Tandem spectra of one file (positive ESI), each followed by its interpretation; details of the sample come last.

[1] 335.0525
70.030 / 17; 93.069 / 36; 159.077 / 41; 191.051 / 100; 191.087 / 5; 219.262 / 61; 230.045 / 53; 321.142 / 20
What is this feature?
Ion formula probably C17H12NaO6+. A better scan would help confirm this. Much of the strong signal is not assigned to this ion. RT 7.8 min.

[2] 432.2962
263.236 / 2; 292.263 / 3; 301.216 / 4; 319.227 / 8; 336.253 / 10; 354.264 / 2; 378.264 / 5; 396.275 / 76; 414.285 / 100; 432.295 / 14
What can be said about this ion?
C22H42NO7+; most likely C22H41NO7 as [M+H]+. No structure assigned. RT 7.8 min.
Assigned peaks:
- 319.227 = C20H31O3+
- 336.253 = C20H34NO3+ (C2H8O4 lost)
- 378.264 = C22H36NO4+ (3 H2O lost)
- 396.275 = C22H38NO5+ (2 H2O lost)
- 414.285 = C22H40NO6+ (H2O lost)
- 432.295 = C22H42NO7+ (precursor)
Possible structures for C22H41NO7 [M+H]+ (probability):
- 0.06 4-acetyloxy-2-amino-3,5,14-trihydroxyicos-6-enoic acid, CCCCCCC(O)CCCCCCC=CC(O)C(OC(C)=O)C(O)C(N)C(=O)O
- 0.04 Sphingofungin C, CCCCCCC(O)CCCCCCC=CC(OC(C)=O)C(O)C(O)C(N)C(=O)O
- 0.90 something else

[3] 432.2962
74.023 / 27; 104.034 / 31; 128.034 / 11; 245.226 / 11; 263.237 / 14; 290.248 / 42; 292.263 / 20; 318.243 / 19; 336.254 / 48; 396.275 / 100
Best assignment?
Tentatively 4-acetyloxy-2-amino-3,5,14-trihydroxyicos-6-enoic acid, CCCCCCC(O)CCCCCCC=CC(O)C(OC(C)=O)C(O)C(N)C(=O)O or a related isomer (C22H41NO7, [M+H]+). RT 7.8 min.
Assigned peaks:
- 74.023 = C2H4NO2+
- 104.034 = C3H6NO3+
- 128.034 = C5H6NO3+
- 263.237 = C18H31O+
- 290.248 = C19H32NO+
- 292.263 = C19H34NO+
- 318.243 = C20H32NO2+
- 336.254 = C20H34NO3+ (C2H8O4 lost)
- 396.275 = C22H38NO5+ (2 H2O lost)

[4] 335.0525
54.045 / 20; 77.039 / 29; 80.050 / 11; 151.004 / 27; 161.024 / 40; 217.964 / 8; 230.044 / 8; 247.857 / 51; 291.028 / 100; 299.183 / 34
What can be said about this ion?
Ion formula probably C17H12NaO6+. A better scan would help confirm this. RT 7.8 min.

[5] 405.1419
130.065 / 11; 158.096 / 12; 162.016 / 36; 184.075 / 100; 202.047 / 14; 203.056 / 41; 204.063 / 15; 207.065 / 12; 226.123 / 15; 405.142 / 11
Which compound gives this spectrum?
Candidate ion formulas, none certain: C21H22N2NaO5+ 0.61. If right, neutral C21H22N2O5, [M+Na]+. If C21H22N2NaO5+: main product ions: 226.123 C15H16NO+, 207.065 C11H11O4+, 204.063 C9H11NNaO3+, 202.047 C9H9NNaO3+, 184.075 C12H10NO+, 162.016 C6H5NNaO3+, 158.096 C11H12N+, 130.065 C9H8N+. RT 7.9 min.

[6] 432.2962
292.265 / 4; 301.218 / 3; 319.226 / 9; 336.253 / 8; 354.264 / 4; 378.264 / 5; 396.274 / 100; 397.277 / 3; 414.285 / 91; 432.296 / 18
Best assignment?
C22H42NO7+; most likely C22H41NO7 as [M+H]+. No structure assigned. RT 7.9 min.
Assigned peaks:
- 319.226 = C20H31O3+
- 336.253 = C20H34NO3+ (C2H8O4 lost)
- 354.264 = C20H36NO4+ (C2H6O3 lost)
- 378.264 = C22H36NO4+ (3 H2O lost)
- 396.274 = C22H38NO5+ (2 H2O lost)
- 414.285 = C22H40NO6+ (H2O lost)
- 432.296 = C22H42NO7+ (precursor)
Possible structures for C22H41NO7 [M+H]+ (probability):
- 0.06 4-acetyloxy-2-amino-3,5,14-trihydroxyicos-6-enoic acid, CCCCCCC(O)CCCCCCC=CC(O)C(OC(C)=O)C(O)C(N)C(=O)O
- 0.04 Sphingofungin C, CCCCCCC(O)CCCCCCC=CC(OC(C)=O)C(O)C(O)C(N)C(=O)O
- 0.90 something else

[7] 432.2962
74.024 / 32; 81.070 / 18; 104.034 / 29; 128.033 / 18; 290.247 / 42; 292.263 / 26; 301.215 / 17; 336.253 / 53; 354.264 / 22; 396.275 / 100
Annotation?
Tentatively 4-acetyloxy-2-amino-3,5,14-trihydroxyicos-6-enoic acid, CCCCCCC(O)CCCCCCC=CC(O)C(OC(C)=O)C(O)C(N)C(=O)O or a related isomer (C22H41NO7, [M+H]+). RT 7.9 min.
Assigned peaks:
- 74.024 = C2H4NO2+
- 81.070 = C6H9+
- 104.034 = C3H6NO3+
- 128.033 = C5H6NO3+
- 290.247 = C19H32NO+
- 292.263 = C19H34NO+
- 301.215 = C20H29O2+
- 336.253 = C20H34NO3+ (C2H8O4 lost)
- 354.264 = C20H36NO4+ (C2H6O3 lost)
- 396.275 = C22H38NO5+ (2 H2O lost)

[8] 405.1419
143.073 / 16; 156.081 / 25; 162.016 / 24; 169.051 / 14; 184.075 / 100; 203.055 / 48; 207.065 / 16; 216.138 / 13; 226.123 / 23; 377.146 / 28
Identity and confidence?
Losses from the precursor: CO to 377.146. By mass alone: 156.081 C11H10N+. Candidate ion formulas, none certain: C21H22N2NaO5+ 0.44; C18H21N4O7+ 0.15. RT 7.9 min.

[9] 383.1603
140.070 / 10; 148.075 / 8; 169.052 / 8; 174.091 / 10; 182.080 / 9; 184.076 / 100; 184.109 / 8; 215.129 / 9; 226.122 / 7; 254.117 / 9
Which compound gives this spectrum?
Candidate ion formulas, none certain: C21H23N2O5+ 0.85. If right, neutral C21H22N2O5, [M+H]+. If C21H23N2O5+: fragments: 254.117 C16H16NO2+, 226.122 C15H16NO+, 184.076 C12H10NO+, 182.080 C9H12NO3+, 174.091 C11H12NO+, 148.075 C9H10NO+, 140.070 C7H10NO2+. RT 7.9 min.

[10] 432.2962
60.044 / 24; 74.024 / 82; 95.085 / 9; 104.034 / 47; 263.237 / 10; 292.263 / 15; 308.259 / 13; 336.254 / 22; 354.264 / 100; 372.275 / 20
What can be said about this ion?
Likely 4-acetyloxy-2-amino-3,5,14-trihydroxyicos-6-enoic acid, CCCCCCC(O)CCCCCCC=CC(O)C(OC(C)=O)C(O)C(N)C(=O)O or a close isomer (C22H41NO7, [M+H]+). RT 7.9 min.
Assigned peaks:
- 60.044 = C2H6NO+
- 74.024 = C2H4NO2+
- 95.085 = C7H11+
- 104.034 = C3H6NO3+
- 263.237 = C18H31O+
- 292.263 = C19H34NO+
- 308.259 = C19H34NO2+
- 336.254 = C20H34NO3+ (C2H8O4 lost)
- 354.264 = C20H36NO4+ (C2H6O3 lost)
- 372.275 = C20H38NO5+ (C2H4O2 lost)
Possible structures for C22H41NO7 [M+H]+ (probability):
- 0.21 Sphingofungin C, CCCCCCC(O)CCCCCCC=CC(OC(C)=O)C(O)C(O)C(N)C(=O)O
- 0.04 4-acetyloxy-2-amino-3,5,14-trihydroxyicos-6-enoic acid, CCCCCCC(O)CCCCCCC=CC(O)C(OC(C)=O)C(O)C(N)C(=O)O
- 0.75 something else

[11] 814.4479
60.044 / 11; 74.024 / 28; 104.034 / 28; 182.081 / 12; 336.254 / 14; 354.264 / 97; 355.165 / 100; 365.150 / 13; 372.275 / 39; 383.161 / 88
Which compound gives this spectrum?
By mass alone: 104.034 C3H6NO3+, 74.024 C2H4NO2+, 60.044 C2H6NO+. RT 8.0 min.

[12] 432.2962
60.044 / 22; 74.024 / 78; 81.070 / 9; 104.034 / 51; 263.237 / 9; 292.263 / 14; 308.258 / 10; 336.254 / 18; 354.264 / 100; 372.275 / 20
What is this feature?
Likely 4-acetyloxy-2-amino-3,5,14-trihydroxyicos-6-enoic acid, CCCCCCC(O)CCCCCCC=CC(O)C(OC(C)=O)C(O)C(N)C(=O)O or a close isomer (C22H41NO7, [M+H]+). RT 8.0 min.
Assigned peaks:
- 60.044 = C2H6NO+
- 74.024 = C2H4NO2+
- 81.070 = C6H9+
- 104.034 = C3H6NO3+
- 263.237 = C18H31O+
- 292.263 = C19H34NO+
- 308.258 = C19H34NO2+
- 336.254 = C20H34NO3+ (C2H8O4 lost)
- 354.264 = C20H36NO4+ (C2H6O3 lost)
- 372.275 = C20H38NO5+ (C2H4O2 lost)
Possible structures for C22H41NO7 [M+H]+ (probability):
- 0.21 Sphingofungin C, CCCCCCC(O)CCCCCCC=CC(OC(C)=O)C(O)C(O)C(N)C(=O)O
- 0.04 4-acetyloxy-2-amino-3,5,14-trihydroxyicos-6-enoic acid, CCCCCCC(O)CCCCCCC=CC(O)C(OC(C)=O)C(O)C(N)C(=O)O
- 0.75 something else

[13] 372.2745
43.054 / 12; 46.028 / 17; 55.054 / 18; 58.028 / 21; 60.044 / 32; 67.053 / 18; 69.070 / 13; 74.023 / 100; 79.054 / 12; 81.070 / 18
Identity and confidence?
Tentatively sphingofungin B2, CCCCCCCC=CCCCCC=CC(O)C(O)C(O)C(N)C(=O)O or a related isomer (C20H37NO5, [M+H]+). RT 8.0 min.
Assigned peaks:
- 43.054 = C3H7+
- 46.028 = CH4NO+
- 55.054 = C4H7+
- 58.028 = C2H4NO+
- 60.044 = C2H6NO+
- 67.053 = C5H7+
- 69.070 = C5H9+
- 74.023 = C2H4NO2+
- 79.054 = C6H7+
- 81.070 = C6H9+
Possible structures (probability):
- 0.23 sphingofungin B2, CCCCCCCC=CCCCCC=CC(O)C(O)C(O)C(N)C(=O)O as [M+H]+
- 0.08 sphingofungin B, CCCCCCC(O)CCCCCCC=CC(O)C(O)C(O)C(N)C(=O)O as [M+H-H2O]+
- 0.69 something else

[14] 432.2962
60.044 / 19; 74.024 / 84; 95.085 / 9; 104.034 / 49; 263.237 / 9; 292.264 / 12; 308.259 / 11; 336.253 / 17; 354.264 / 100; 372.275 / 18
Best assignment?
Likely 4-acetyloxy-2-amino-3,5,14-trihydroxyicos-6-enoic acid, CCCCCCC(O)CCCCCCC=CC(O)C(OC(C)=O)C(O)C(N)C(=O)O or a close isomer (C22H41NO7, [M+H]+). RT 8.0 min.
Assigned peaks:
- 60.044 = C2H6NO+
- 74.024 = C2H4NO2+
- 95.085 = C7H11+
- 104.034 = C3H6NO3+
- 263.237 = C18H31O+
- 292.264 = C19H34NO+
- 308.259 = C19H34NO2+
- 336.253 = C20H34NO3+ (C2H8O4 lost)
- 354.264 = C20H36NO4+ (C2H6O3 lost)
- 372.275 = C20H38NO5+ (C2H4O2 lost)
Possible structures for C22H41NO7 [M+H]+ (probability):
- 0.21 Sphingofungin C, CCCCCCC(O)CCCCCCC=CC(OC(C)=O)C(O)C(O)C(N)C(=O)O
- 0.04 4-acetyloxy-2-amino-3,5,14-trihydroxyicos-6-enoic acid, CCCCCCC(O)CCCCCCC=CC(O)C(OC(C)=O)C(O)C(N)C(=O)O
- 0.75 something else

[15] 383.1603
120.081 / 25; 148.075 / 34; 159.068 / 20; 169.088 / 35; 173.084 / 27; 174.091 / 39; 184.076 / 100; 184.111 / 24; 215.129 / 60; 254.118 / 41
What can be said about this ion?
Losses from the precursor: C5H7NO3 to 254.118. By mass alone: 120.081 C8H10N+. Commonly read as 120.081 (phenylalanine immonium), though other structures fit. RT 8.0 min.

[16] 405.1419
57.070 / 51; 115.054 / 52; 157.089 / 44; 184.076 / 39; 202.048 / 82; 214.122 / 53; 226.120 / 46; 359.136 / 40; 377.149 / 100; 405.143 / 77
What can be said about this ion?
Losses from the precursor: CH2O2 to 359.136. By mass alone: 115.054 C9H7+, 57.070 C4H9+. RT 8.0 min.

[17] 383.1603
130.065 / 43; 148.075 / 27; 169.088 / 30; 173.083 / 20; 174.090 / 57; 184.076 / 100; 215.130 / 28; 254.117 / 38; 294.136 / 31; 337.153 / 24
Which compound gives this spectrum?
Losses from the precursor: CH2O2 to 337.153, C5H7NO3 to 254.117. Candidate ion formulas, none certain: C21H23N2O5+ 0.88. If right, neutral C21H22N2O5, [M+H]+. If C21H23N2O5+: fragment formulas: 337.153 C20H21N2O3+, 254.117 C16H16NO2+, 184.076 C12H10NO+, 174.090 C11H12NO+, 148.075 C9H10NO+, 130.065 C9H8N+. RT 8.0 min.

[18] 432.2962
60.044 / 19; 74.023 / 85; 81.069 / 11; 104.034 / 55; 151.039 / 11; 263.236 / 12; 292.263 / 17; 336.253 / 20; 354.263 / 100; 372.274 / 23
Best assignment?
Likely 4-acetyloxy-2-amino-3,5,14-trihydroxyicos-6-enoic acid, CCCCCCC(O)CCCCCCC=CC(O)C(OC(C)=O)C(O)C(N)C(=O)O or a close isomer (C22H41NO7, [M+H]+). RT 8.0 min.
Assigned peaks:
- 60.044 = C2H6NO+
- 74.023 = C2H4NO2+
- 81.069 = C6H9+
- 104.034 = C3H6NO3+
- 151.039 = C8H7O3+
- 263.236 = C18H31O+
- 292.263 = C19H34NO+
- 336.253 = C20H34NO3+ (C2H8O4 lost)
- 354.263 = C20H36NO4+ (C2H6O3 lost)
- 372.274 = C20H38NO5+ (C2H4O2 lost)
Possible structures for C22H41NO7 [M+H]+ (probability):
- 0.21 Sphingofungin C, CCCCCCC(O)CCCCCCC=CC(OC(C)=O)C(O)C(O)C(N)C(=O)O
- 0.04 4-acetyloxy-2-amino-3,5,14-trihydroxyicos-6-enoic acid, CCCCCCC(O)CCCCCCC=CC(O)C(OC(C)=O)C(O)C(N)C(=O)O
- 0.75 something else

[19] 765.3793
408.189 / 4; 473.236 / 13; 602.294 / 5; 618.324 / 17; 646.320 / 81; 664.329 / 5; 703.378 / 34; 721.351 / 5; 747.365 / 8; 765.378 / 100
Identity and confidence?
Ion formula probably C37H54N6NaO10+. RT 8.1 min.
Assigned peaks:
- 703.378 = C36H52N6NaO7+ (CH2O3 lost)
- 747.365 = C37H52N6NaO9+ (H2O lost)
- 765.378 = C37H54N6NaO10+ (precursor)

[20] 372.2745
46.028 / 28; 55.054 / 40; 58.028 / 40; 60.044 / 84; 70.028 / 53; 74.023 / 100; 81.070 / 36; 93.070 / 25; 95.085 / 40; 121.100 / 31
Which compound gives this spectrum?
Tentatively sphingofungin B2, CCCCCCCC=CCCCCC=CC(O)C(O)C(O)C(N)C(=O)O or a related isomer (C20H37NO5, [M+H]+). RT 8.1 min.
Assigned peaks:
- 46.028 = CH4NO+
- 55.054 = C4H7+
- 58.028 = C2H4NO+
- 60.044 = C2H6NO+
- 70.028 = C3H4NO+
- 74.023 = C2H4NO2+
- 81.070 = C6H9+
- 93.070 = C7H9+
- 95.085 = C7H11+
- 121.100 = C9H13+
Possible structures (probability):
- 0.22 sphingofungin B2, CCCCCCCC=CCCCCC=CC(O)C(O)C(O)C(N)C(=O)O as [M+H]+
- 0.08 sphingofungin B, CCCCCCC(O)CCCCCCC=CC(O)C(O)C(O)C(N)C(=O)O as [M+H-H2O]+
- 0.70 something else

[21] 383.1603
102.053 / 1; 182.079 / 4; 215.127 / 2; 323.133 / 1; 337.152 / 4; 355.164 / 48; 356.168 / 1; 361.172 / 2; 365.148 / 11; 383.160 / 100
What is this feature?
C21H23N2O5+; most likely C21H22N2O5 as [M+H]+. No structure assigned. A better scan would help confirm this. RT 8.1 min.
Assigned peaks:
- 337.152 = C20H21N2O3+ (CH2O2 lost)
- 355.164 = C20H23N2O4+ (CO lost)
- 365.148 = C21H21N2O4+ (H2O lost)
- 383.160 = C21H23N2O5+ (precursor)
Possible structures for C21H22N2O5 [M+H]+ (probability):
- 0.29 3-hydroxysperadine A, CC(O)=C1C(=O)C2C3C(Cc4cccc5c4C3(O)C(=O)N5C)C(C)(C)N2C1=O
- 0.71 something else

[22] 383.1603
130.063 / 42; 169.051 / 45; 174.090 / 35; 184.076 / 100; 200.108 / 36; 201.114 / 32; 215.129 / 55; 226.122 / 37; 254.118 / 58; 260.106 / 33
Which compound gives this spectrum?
Losses from the precursor: C5H7NO3 to 254.118. Candidate ion formulas, none certain: C16H28N2NaO5S+ 0.12. RT 8.1 min.

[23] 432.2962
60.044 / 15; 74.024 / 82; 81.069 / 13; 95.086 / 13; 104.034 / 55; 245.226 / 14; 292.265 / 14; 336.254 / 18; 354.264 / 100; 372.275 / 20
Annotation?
Likely 4-acetyloxy-2-amino-3,5,14-trihydroxyicos-6-enoic acid, CCCCCCC(O)CCCCCCC=CC(O)C(OC(C)=O)C(O)C(N)C(=O)O or a close isomer (C22H41NO7, [M+H]+). RT 8.1 min.
Assigned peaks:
- 60.044 = C2H6NO+
- 74.024 = C2H4NO2+
- 81.069 = C6H9+
- 95.086 = C7H11+
- 104.034 = C3H6NO3+
- 336.254 = C20H34NO3+ (C2H8O4 lost)
- 354.264 = C20H36NO4+ (C2H6O3 lost)
- 372.275 = C20H38NO5+ (C2H4O2 lost)
Possible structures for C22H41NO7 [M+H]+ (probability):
- 0.21 Sphingofungin C, CCCCCCC(O)CCCCCCC=CC(OC(C)=O)C(O)C(O)C(N)C(=O)O
- 0.04 4-acetyloxy-2-amino-3,5,14-trihydroxyicos-6-enoic acid, CCCCCCC(O)CCCCCCC=CC(O)C(OC(C)=O)C(O)C(N)C(=O)O
- 0.75 something else

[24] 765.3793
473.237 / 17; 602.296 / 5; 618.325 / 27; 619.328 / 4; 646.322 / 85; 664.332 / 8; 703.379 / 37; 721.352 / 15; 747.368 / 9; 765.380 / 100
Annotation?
Ion formula probably C37H54N6NaO10+. RT 8.1 min.
Assigned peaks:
- 703.379 = C36H52N6NaO7+ (CH2O3 lost)
- 747.368 = C37H52N6NaO9+ (H2O lost)
- 765.380 = C37H54N6NaO10+ (precursor)

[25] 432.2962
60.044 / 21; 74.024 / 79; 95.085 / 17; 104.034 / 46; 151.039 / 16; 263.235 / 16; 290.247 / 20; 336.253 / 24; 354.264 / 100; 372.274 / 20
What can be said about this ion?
Likely 4-acetyloxy-2-amino-3,5,14-trihydroxyicos-6-enoic acid, CCCCCCC(O)CCCCCCC=CC(O)C(OC(C)=O)C(O)C(N)C(=O)O or a close isomer (C22H41NO7, [M+H]+). RT 8.1 min.
Assigned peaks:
- 60.044 = C2H6NO+
- 74.024 = C2H4NO2+
- 95.085 = C7H11+
- 104.034 = C3H6NO3+
- 151.039 = C8H7O3+
- 263.235 = C18H31O+
- 290.247 = C19H32NO+
- 336.253 = C20H34NO3+ (C2H8O4 lost)
- 354.264 = C20H36NO4+ (C2H6O3 lost)
- 372.274 = C20H38NO5+ (C2H4O2 lost)
Possible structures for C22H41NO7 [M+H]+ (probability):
- 0.21 Sphingofungin C, CCCCCCC(O)CCCCCCC=CC(OC(C)=O)C(O)C(O)C(N)C(=O)O
- 0.04 4-acetyloxy-2-amino-3,5,14-trihydroxyicos-6-enoic acid, CCCCCCC(O)CCCCCCC=CC(O)C(OC(C)=O)C(O)C(N)C(=O)O
- 0.75 something else

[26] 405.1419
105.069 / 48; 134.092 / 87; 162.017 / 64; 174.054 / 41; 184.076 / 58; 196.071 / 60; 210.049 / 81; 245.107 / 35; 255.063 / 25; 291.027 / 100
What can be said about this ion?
Candidate ion formulas, none certain: C21H22N2NaO5+ 0.62. If right, neutral C21H22N2O5, [M+Na]+. If C21H22N2NaO5+: peaks explained: 291.027 C15H8NaO5+, 255.063 C13H12NaO4+, 245.107 C17H13N2+, 184.076 C12H10NO+, 174.054 C10H8NO2+, 162.017 C6H5NNaO3+, 105.069 C8H9+. RT 8.1 min.

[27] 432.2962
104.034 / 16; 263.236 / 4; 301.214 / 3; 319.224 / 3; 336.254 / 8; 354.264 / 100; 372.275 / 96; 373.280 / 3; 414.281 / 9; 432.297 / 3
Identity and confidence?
C22H42NO7+; most likely C22H41NO7 as [M+H]+. No structure assigned. A better scan would help confirm this. RT 8.1 min.
Assigned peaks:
- 104.034 = C3H6NO3+
- 336.254 = C20H34NO3+ (C2H8O4 lost)
- 354.264 = C20H36NO4+ (C2H6O3 lost)
- 372.275 = C20H38NO5+ (C2H4O2 lost)
- 432.297 = C22H42NO7+ (precursor)
Possible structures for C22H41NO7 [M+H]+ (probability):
- 0.17 Sphingofungin C, CCCCCCC(O)CCCCCCC=CC(OC(C)=O)C(O)C(O)C(N)C(=O)O
- 0.05 4-acetyloxy-2-amino-3,5,14-trihydroxyicos-6-enoic acid, CCCCCCC(O)CCCCCCC=CC(O)C(OC(C)=O)C(O)C(N)C(=O)O
- 0.78 something else

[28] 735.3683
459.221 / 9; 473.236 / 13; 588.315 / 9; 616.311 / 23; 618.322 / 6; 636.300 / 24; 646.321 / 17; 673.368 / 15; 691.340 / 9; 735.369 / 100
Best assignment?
Ion formula probably C36H52N6NaO9+. RT 8.1 min.
Assigned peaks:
- 673.368 = C35H50N6NaO6+ (CH2O3 lost)
- 735.369 = C36H52N6NaO9+ (precursor)

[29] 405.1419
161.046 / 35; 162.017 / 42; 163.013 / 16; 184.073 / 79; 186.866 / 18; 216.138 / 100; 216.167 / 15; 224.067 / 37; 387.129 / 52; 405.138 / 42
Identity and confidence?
Losses from the precursor: H2O to 387.129. Candidate ion formulas, none certain: C21H22N2NaO5+ 0.80. If right, neutral C21H22N2O5, [M+Na]+. If C21H22N2NaO5+: fragment formulas: 387.129 C21H20N2NaO4+, 224.067 C12H11NNaO2+, 216.138 C14H18NO+, 184.073 C10H11NNaO+. RT 8.1 min.

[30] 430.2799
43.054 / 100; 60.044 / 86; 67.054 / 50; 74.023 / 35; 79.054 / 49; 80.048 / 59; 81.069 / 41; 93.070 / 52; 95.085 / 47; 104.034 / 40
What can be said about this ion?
C22H40NO7+; most likely C22H39NO7 as [M+H]+. No structure assigned. RT 8.1 min.
Assigned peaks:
- 43.054 = C3H7+
- 60.044 = C2H6NO+
- 67.054 = C5H7+
- 74.023 = C2H4NO2+
- 79.054 = C6H7+
- 80.048 = C5H6N+
- 81.069 = C6H9+
- 93.070 = C7H9+
- 95.085 = C7H11+
- 104.034 = C3H6NO3+

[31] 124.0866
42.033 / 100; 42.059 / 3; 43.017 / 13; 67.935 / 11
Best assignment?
Ion formula probably C6H10N3+. RT 8.2 min.
Assigned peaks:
- 42.033 = C2H4N+ (C4H6N2 lost)
Possible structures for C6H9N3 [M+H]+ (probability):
- 0.34 benzene-1,3,5-triamine, Nc1cc(N)cc(N)c1
- 0.66 something else

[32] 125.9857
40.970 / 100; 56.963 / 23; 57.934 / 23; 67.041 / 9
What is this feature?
Likely inorganic or metal-containing ion. RT 8.2 min.

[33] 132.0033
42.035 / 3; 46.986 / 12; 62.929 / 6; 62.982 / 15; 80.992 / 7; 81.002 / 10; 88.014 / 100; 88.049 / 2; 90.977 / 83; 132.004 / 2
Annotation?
Likely inorganic or metal-containing ion. A better scan would help confirm this. RT 8.2 min.

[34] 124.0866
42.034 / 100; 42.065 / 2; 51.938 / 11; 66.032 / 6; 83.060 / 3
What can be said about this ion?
[M+H]+ of C6H9N3, probably 3,3'-Iminobispropanenitrile, N#CCCNCCC#N. RT 8.2 min.
Assigned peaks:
- 42.034 = C2H4N+ (C4H6N2 lost)
Possible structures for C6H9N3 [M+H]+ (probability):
- 0.72 3,3'-Iminobispropanenitrile, N#CCCNCCC#N
- 0.10 2-amino-4,6-dimethylpyrimidine, Cc1cc(C)nc(N)n1
- 0.05 2,5-dimethylpyrimidin-4-amine, Cc1ncc(C)c(N)n1
- 0.13 something else

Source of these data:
Species: Aspergillus section Flavi
Instrument: Agilent Quadrupole Time-of-Flight LC/MS
Preparation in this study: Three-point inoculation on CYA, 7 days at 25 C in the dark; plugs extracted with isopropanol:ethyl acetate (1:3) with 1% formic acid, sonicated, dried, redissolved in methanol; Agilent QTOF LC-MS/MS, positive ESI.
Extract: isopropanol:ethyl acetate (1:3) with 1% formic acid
Medium: Czapek yeast agar (CYA)
Time: 7 days
Material: agar culture plugs
Project: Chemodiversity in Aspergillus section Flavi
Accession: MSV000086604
